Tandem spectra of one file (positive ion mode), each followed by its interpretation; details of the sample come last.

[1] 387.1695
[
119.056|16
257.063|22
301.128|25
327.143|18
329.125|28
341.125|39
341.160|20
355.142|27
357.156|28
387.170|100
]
Precursor loses CH4O to 355.142. No confident formula. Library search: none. tR 54 s.

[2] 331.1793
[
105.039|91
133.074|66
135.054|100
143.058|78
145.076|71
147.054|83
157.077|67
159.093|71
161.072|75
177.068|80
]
No confident formula. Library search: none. tR 54 s.

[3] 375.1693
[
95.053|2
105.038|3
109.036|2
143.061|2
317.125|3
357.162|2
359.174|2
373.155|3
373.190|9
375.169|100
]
No confident formula. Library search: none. tR 56 s.

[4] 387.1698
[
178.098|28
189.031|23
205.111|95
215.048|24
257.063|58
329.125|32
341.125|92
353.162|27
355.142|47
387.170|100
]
Likely calcium adduct ion: CaC18H30NO4Na+. (p = 0.61). tR 56 s.

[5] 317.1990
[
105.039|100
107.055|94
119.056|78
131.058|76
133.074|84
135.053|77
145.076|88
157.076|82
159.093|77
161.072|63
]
No confident formula. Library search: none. tR 57 s.

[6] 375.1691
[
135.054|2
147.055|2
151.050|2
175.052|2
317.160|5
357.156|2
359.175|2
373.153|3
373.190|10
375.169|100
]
Low-mass fragments fit 147.055 C8H7N2O+. No confident formula. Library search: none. tR 58 s.

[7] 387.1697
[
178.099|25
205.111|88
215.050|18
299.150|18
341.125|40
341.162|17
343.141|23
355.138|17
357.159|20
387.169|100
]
Likely calcium adduct ion: CaC18H30NO4Na+. (p = 0.61). tR 58 s.

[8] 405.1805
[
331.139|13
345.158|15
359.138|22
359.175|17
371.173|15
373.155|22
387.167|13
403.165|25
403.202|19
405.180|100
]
Precursor loses CH4O to 373.155, CH2O2 to 359.175, C2H6O to 359.138, C2H4O2 to 345.158. No confident formula. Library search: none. tR 60 s.

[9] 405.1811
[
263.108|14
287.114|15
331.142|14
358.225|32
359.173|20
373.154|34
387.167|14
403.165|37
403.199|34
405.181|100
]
Precursor loses CH4O to 373.154. No confident formula. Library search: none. tR 61 s.

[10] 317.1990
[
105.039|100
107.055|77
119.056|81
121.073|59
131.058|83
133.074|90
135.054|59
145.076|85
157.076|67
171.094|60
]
No confident formula. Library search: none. tR 62 s.

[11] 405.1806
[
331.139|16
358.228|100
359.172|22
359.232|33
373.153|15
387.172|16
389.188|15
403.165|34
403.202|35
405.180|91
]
Precursor loses CH4O to 373.153. No confident formula. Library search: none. tR 62 s.

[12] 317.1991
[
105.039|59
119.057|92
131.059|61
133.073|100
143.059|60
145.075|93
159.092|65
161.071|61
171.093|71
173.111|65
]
No confident formula. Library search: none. tR 63 s.

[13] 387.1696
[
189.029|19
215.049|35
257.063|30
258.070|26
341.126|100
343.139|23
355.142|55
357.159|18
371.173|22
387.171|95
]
Tentative composition C24H23N2O3+. May be an in-source fragment. tR 64 s.

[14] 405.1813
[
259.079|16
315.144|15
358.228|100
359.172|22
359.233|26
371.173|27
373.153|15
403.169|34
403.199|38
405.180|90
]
No confident formula. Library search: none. tR 64 s.

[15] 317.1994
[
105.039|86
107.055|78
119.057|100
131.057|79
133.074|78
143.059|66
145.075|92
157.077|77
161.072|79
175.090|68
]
No confident formula. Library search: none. tR 64 s.

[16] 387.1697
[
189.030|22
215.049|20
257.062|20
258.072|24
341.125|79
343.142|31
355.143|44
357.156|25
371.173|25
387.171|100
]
Tentative composition C24H23N2O3+. May be an in-source fragment. tR 66 s.

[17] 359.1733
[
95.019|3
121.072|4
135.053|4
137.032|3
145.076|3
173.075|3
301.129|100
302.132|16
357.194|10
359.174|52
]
Reads as metal adduct ion. (p = 0.56). tR 66 s.

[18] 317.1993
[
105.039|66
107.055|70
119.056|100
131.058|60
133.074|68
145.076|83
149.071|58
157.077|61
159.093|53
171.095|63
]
No confident formula. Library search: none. tR 66 s.

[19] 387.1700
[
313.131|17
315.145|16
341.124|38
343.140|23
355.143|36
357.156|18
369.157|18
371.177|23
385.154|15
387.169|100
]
Precursor loses CH4O to 355.143. No confident formula. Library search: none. tR 67 s.

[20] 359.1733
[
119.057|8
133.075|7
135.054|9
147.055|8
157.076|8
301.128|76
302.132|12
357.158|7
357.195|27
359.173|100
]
Reads as metal adduct ion. (p = 0.56). tR 68 s.

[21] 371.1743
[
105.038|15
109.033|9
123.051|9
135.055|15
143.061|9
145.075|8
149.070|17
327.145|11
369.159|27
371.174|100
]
No confident formula. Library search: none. tR 68 s.

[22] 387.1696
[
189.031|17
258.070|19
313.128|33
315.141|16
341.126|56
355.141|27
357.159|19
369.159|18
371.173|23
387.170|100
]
Precursor loses H2O to 369.159, CH2O to 357.159, C2H6O to 341.126. No confident formula. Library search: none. tR 69 s.

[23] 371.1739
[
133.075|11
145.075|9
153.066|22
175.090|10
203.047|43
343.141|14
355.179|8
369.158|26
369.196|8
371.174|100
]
Precursor loses C2H4 to 343.141. Low-mass fragments fit 153.066 C7H9N2O2+. Ranked ion formulas (unconfirmed): C17H28N2O5P+ (52% of fragment height). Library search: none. tR 73 s.

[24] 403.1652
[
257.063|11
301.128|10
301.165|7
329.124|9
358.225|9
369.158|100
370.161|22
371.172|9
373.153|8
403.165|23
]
Ranked ion formulas (unconfirmed): C16H27N4O6S+ (57% of fragment height). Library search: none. tR 74 s.

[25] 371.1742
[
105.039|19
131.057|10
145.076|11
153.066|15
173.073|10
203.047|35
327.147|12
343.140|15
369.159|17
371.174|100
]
Low-mass fragments fit 153.066 C7H9N2O2+. No confident formula. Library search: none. tR 75 s.

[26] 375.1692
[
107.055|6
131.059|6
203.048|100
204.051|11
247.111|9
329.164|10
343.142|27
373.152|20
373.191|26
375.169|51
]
Precursor loses CH4O to 343.142, CH2O2 to 329.164. No confident formula. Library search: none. tR 76 s.

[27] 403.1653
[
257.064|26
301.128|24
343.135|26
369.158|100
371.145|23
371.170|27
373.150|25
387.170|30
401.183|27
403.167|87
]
No confident formula. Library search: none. tR 76 s.

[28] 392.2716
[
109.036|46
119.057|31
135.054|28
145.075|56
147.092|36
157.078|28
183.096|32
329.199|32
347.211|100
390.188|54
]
No confident formula. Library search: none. tR 78 s.

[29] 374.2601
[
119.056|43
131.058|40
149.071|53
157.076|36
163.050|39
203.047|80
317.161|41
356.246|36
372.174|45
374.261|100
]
No confident formula. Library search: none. tR 79 s.

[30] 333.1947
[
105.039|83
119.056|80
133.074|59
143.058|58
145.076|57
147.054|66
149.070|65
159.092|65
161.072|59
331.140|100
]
Low-mass fragments fit 149.070 C8H9N2O+. No confident formula. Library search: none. tR 79 s.

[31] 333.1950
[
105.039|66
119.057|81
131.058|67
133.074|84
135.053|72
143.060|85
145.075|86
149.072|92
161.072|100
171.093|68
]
No confident formula. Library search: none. tR 81 s.

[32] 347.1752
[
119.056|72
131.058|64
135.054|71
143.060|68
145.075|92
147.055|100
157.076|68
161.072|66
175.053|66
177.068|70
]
Low-mass fragments fit 147.055 C8H7N2O+, 143.060 C9H7N2+. No confident formula. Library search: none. tR 84 s.

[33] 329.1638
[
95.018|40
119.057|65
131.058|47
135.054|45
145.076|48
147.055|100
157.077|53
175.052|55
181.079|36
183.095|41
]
No confident formula. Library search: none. tR 86 s.

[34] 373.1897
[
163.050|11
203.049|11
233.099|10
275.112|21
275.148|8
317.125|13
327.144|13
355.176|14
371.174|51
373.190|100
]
No confident formula. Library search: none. tR 89 s.

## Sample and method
Organism or sample type: Lobophytum sp.
Mass spectrometer: maXis
This injection: material: soft coral extract
Title: Soft Coral Lobophytum in Sabang Island 2020
